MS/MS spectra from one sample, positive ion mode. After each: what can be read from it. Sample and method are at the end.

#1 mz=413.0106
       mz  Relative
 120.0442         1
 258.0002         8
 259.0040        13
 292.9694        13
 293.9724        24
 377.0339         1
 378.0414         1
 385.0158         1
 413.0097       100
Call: Composition C20H12Cl2N3OS+; not identified further. What was isolated is the M+1 isotope of that ion. RT 260 s.

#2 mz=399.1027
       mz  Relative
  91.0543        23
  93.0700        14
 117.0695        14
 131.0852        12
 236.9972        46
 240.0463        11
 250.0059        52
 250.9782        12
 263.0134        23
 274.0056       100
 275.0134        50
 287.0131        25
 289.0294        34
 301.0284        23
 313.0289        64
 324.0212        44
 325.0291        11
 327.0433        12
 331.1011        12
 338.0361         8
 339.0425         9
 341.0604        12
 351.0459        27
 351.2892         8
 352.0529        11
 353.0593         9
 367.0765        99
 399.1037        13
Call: Losses from the precursor: CH4O to 367.0765. Ranked ion formulas (unconfirmed): C22H21Cl2N2O+ 0.61; C25H16FO4+ 0.30. The first would be C22H20Cl2N2O as [M+H]+. Assuming C22H21Cl2N2O+: peaks explained: 367.0765 C21H17Cl2N2+, 353.0593 C20H15Cl2N2+, 351.0459 C20H13Cl2N2+, 341.0604 C19H15Cl2N2+, 327.0433 C18H13Cl2N2+, 325.0291 C18H11Cl2N2+, 313.0289 C17H11Cl2N2+, 301.0284 C16H11Cl2N2+, 289.0294 C15H11Cl2N2+, 287.0131 C15H9Cl2N2+, 275.0134 C14H9Cl2N2+, 263.0134 C13H9Cl2N2+, 250.9782 C11H5Cl2N2O+, 236.9972 C11H7Cl2N2+, 131.0852 C10H11+, 117.0695 C9H9+, 93.0700 C7H9+, 91.0543 C7H7+. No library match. RT 261 s.

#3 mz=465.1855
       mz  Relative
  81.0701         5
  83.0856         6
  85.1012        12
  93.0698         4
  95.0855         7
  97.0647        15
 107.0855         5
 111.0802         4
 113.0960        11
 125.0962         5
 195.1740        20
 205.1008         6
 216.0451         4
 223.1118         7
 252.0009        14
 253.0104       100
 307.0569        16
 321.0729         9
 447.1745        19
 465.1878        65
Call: Losses from the precursor: H2O to 447.1745. Low-mass fragments fit 113.0960 C7H13O+, 97.0647 C6H9O+, 95.0855 C7H11+, 85.1012 C6H13+, 83.0856 C6H11+, 81.0701 C6H9+. No confident formula. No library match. RT 265 s.

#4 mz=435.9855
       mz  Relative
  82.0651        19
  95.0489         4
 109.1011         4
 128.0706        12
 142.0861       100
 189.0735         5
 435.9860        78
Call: Low-mass fragments fit 142.0861 C7H12NO2+, 128.0706 C6H10NO2+, 82.0651 C5H8N+. No confident formula. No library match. RT 267 s.

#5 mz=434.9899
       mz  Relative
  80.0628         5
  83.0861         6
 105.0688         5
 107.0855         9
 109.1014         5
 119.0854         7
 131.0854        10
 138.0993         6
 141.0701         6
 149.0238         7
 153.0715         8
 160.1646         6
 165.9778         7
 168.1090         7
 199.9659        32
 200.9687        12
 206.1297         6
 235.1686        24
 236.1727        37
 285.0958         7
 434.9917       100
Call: Low-mass fragments fit 141.0701 C11H9+, 131.0854 C10H11+, 119.0854 C9H11+, 109.1014 C8H13+, 107.0855 C8H11+, 83.0861 C6H11+. No confident formula. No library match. RT 268 s.

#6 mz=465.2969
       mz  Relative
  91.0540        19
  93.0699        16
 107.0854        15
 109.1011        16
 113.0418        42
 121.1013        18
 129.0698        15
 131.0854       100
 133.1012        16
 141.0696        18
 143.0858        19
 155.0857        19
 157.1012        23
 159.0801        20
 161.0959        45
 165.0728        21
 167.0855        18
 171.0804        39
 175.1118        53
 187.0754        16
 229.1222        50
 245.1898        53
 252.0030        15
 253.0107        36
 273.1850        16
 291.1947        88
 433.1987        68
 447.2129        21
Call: Low-mass fragments fit 157.1012 C12H13+, 155.0857 C12H11+, 143.0858 C11H11+, 141.0696 C11H9+, 133.1012 C10H13+, 131.0854 C10H11+, 129.0698 C10H9+, 121.1013 C9H13+, 109.1011 C8H13+, 107.0854 C8H11+, 93.0699 C7H9+, 91.0540 C7H7+. No confident formula. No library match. RT 268 s.

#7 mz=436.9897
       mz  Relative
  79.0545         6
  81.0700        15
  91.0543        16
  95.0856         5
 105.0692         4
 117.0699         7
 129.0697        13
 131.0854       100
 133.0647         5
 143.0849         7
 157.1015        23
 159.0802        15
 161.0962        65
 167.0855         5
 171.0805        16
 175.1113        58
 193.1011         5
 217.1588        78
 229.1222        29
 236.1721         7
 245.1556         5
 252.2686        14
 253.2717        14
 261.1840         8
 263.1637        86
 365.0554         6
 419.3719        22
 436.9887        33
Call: Low-mass fragments fit 157.1015 C12H13+, 143.0849 C11H11+, 131.0854 C10H11+, 129.0697 C10H9+, 117.0699 C9H9+, 91.0543 C7H7+, 81.0700 C6H9+, 79.0545 C6H7+. No confident formula. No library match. RT 269 s.

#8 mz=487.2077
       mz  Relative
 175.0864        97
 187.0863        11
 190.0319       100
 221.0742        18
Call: Ranked ion formulas (unconfirmed): C26H35N2O3S2+ 0.34. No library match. RT 269 s.

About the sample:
Sample origin: Pseudomonas
MS platform: Q Exactive
Method: collision energy 40
Fraction: 21
Project: Fractions Pseudomonas
